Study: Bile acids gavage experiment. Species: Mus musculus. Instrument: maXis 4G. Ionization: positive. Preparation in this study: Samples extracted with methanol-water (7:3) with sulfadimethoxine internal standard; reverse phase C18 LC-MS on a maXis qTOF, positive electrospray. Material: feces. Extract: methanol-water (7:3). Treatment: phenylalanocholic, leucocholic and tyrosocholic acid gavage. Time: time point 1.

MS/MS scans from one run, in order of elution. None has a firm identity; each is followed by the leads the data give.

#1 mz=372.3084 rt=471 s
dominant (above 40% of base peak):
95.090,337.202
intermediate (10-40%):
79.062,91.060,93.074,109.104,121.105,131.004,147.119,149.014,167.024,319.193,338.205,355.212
The ion is C21H42NO4+. Much of the strong signal is not assigned to this ion.

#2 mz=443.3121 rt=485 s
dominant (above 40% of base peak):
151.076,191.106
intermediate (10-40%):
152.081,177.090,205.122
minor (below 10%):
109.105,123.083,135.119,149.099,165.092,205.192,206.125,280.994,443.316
Tentatively CC(=CCCC1(C)CCc2c(C)c(O)cc(C)c2O1)CCC=C(C)CCCC(C)C(=O)O or a related isomer (C28H42O4, [M+H]+). Class: Prenol lipids. Estimated probability 0.51.
Ranked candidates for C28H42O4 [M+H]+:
- 8% CC(=CCCC1(C)CCc2c(C)c(O)cc(C)c2O1)CCC=C(C)CCCC(C)C(=O)O
- 8% COc1cc(C)c2c(c1)CCC(C)(CCC=C(C)CCC=C(C)CCCC(C)C(=O)O)O2
- 7% CC(=CCCC1(C)CCc2cc(O)c(C)c(C)c2O1)CCC=C(C)CCCC(C)C(=O)O (in silico)
- 4% COC(=O)C(C)CCCC(C)=CCCC(C)=CCCC1(C)CCc2cc(O)cc(C)c2O1
- 73% not listed
Peak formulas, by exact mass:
- m/z 443.316 C28H43O4+ precursor
- m/z 205.122 C13H17O2+
- m/z 191.106 C12H15O2+
- m/z 177.090 C11H13O2+
- m/z 165.092 C10H13O2+
- m/z 151.076 C9H11O2+

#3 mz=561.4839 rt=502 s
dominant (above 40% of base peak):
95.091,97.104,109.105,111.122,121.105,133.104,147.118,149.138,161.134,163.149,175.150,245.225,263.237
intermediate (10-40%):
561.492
The ion is C36H65O4+. This scan alone may not settle the call. Much of the strong signal is not assigned to this ion.

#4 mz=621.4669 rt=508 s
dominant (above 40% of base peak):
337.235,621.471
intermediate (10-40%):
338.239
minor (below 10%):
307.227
Best ion formula, uncertain: C35H66NaO7+.
Peak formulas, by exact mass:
- m/z 621.471 C35H66NaO7+ precursor
- m/z 337.235 C18H34NaO4+

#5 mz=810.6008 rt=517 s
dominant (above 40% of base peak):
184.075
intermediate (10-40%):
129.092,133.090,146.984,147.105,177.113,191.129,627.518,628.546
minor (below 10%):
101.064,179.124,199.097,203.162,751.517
Likely the lipid PC 38:4 (C46H84NO8P, [M+H]+). This scan alone may not settle the call. Estimated probability 0.73.
Peak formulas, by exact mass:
- m/z 199.097 C10H15O4+
- m/z 191.129 C9H19O4+
- m/z 147.105 C10H13N+•
- m/z 146.984 C4H4O4P+
- m/z 133.090 C9H11N+•
- m/z 129.092 C7H13O2+

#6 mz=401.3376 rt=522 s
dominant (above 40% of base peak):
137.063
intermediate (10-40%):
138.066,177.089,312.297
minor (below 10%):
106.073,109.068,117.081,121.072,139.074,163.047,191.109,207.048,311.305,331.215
Best ion formula, uncertain: C27H45O2+. This scan alone may not settle the call. Much of the strong signal is not assigned to this ion.

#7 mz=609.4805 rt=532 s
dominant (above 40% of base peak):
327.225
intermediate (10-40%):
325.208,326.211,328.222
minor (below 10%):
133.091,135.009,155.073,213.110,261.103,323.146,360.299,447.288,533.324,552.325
Best ion formula, uncertain: C40H65O4+. This ion alone may not settle the call. Much of the strong signal is not assigned to this ion.

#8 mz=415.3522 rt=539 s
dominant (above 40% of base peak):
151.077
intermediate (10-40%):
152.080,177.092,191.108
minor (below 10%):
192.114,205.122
Best ion formula, uncertain: C28H47O2+. This scan alone may not settle the call. Much of the strong signal is not assigned to this ion.
